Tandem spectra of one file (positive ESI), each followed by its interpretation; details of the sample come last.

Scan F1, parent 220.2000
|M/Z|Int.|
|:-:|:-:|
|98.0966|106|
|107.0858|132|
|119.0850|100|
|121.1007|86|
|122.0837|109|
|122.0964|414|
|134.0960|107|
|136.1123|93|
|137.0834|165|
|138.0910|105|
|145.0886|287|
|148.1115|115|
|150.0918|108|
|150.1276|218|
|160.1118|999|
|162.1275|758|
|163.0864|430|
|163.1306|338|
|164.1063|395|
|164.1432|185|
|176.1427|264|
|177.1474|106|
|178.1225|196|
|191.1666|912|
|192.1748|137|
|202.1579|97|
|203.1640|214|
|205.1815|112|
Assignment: No formula scored well. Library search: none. RT = 5059 s

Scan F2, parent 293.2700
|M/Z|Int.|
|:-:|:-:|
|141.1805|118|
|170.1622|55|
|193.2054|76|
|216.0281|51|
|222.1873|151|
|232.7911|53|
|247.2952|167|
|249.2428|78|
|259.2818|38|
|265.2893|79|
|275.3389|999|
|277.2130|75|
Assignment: Composition C17H33N4+; not identified further. This scan alone may not settle the call. Much of the strong signal is not assigned to this ion. RT = 5073 s

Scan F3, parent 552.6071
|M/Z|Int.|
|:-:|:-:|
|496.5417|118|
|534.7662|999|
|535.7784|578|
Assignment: Tentative composition C37H78NO+. RT = 5086 s

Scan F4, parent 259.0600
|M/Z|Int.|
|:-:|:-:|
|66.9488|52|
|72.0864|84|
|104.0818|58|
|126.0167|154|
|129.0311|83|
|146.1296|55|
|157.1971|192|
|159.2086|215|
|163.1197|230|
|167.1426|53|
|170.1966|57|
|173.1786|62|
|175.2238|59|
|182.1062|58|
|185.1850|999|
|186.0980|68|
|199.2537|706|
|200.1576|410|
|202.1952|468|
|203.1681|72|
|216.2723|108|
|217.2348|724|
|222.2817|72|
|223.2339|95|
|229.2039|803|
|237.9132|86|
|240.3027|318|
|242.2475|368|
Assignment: Low-mass fragments fit 104.0818 C3H10N3O+. No formula scored well. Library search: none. RT = 5195 s

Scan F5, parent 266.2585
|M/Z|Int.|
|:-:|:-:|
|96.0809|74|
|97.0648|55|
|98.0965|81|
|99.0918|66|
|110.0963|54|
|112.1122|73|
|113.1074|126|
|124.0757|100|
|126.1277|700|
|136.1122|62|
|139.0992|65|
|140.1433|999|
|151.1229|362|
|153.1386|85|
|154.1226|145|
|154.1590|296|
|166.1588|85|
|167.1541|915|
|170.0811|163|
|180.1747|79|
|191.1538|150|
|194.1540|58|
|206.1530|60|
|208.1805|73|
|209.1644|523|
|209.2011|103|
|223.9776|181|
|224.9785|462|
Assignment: Low-mass fragments fit 167.1541 C10H19N2+, 166.1588 C11H20N+, 154.1590 C10H20N+, 153.1386 C9H17N2+, 151.1229 C9H15N2+, 140.1433 C9H18N+, 136.1122 C9H14N+, 126.1277 C8H16N+, 113.1074 C6H13N2+, 112.1122 C7H14N+, 110.0963 C7H12N+, 99.0918 C5H11N2+, 98.0965 C6H12N+, 96.0809 C6H10N+. Formula candidates: C16H32N3+ (66% of fragment height). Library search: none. RT = 5200 s

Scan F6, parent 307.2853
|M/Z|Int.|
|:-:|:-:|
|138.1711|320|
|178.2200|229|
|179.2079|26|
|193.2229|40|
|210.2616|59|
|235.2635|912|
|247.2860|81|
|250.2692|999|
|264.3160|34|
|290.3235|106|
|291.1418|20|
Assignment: Composition C18H35N4+; not identified further. This scan alone may not settle the call. Much of the strong signal is not assigned to this ion. RT = 5209 s

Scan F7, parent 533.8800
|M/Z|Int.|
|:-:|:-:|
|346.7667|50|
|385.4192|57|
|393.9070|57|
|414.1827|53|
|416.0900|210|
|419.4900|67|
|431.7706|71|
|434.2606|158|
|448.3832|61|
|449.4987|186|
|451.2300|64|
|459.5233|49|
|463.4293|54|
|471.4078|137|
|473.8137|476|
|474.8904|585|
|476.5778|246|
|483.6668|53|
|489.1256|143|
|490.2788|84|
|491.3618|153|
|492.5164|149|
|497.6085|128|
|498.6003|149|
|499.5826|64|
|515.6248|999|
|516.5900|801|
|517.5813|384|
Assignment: Reads as inorganic or metal-containing ion. This scan alone may not settle the call. (p = 0.76). RT = 5235 s

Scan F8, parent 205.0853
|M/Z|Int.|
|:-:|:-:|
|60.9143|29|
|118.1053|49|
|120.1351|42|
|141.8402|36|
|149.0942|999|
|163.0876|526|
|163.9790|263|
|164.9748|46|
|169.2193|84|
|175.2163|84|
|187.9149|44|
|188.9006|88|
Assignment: Tentative composition C12H13O3+. This scan alone may not settle the call. Much of the strong signal is not assigned to this ion. RT = 5254 s

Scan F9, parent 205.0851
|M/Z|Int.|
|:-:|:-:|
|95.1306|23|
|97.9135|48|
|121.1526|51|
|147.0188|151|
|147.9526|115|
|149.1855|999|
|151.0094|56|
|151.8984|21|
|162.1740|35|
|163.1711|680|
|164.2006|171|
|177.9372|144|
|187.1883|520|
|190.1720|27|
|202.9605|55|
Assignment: Tentative composition C12H13O3+. This scan alone may not settle the call. Much of the strong signal is not assigned to this ion. RT = 5315 s

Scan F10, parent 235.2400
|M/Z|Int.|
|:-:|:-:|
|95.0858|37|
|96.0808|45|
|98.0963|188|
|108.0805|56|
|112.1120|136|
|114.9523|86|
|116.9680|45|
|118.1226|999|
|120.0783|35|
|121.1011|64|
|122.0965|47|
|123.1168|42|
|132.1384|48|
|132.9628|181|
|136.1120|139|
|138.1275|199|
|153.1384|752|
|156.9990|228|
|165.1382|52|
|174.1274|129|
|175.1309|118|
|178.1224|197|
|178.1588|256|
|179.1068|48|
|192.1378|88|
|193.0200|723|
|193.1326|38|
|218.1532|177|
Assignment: The ion at 118.1226 would be the monomer if this is a proton-bound dimer. Low-mass fragments fit 121.1011 C9H13+. No formula scored well. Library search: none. RT = 5323 s

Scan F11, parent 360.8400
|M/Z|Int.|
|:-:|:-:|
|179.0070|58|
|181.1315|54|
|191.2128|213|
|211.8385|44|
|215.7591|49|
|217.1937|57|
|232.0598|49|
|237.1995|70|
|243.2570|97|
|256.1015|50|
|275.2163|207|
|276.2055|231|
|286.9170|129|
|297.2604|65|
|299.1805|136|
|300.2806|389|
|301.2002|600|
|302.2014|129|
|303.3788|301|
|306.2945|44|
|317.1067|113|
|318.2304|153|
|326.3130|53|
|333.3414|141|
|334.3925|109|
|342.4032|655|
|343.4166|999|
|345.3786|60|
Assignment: Reads as inorganic or metal-containing ion. This scan alone may not settle the call. (p = 0.78). RT = 5375 s

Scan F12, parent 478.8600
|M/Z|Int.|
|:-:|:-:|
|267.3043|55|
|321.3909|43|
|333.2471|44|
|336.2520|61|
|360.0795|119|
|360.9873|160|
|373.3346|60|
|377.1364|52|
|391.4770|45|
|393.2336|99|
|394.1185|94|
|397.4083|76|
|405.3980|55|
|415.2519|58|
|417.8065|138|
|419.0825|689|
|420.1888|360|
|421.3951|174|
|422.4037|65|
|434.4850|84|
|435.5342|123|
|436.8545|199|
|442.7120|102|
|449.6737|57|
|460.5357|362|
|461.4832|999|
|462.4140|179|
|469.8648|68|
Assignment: Reads as inorganic or metal-containing ion. This scan alone may not settle the call. (p = 0.78). RT = 5395 s

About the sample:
Species: Homo sapiens
MS platform: LTQ Orbitrap Velos
Preparation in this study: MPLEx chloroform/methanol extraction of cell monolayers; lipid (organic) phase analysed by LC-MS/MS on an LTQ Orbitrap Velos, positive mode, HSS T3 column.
Run details: method: lipidomics LC-MS/MS positive mode, HSS T3 column, LTQ Orbitrap Velos; time: 48 h; material: primary human airway epithelial cells; treatment: mock infection
Title: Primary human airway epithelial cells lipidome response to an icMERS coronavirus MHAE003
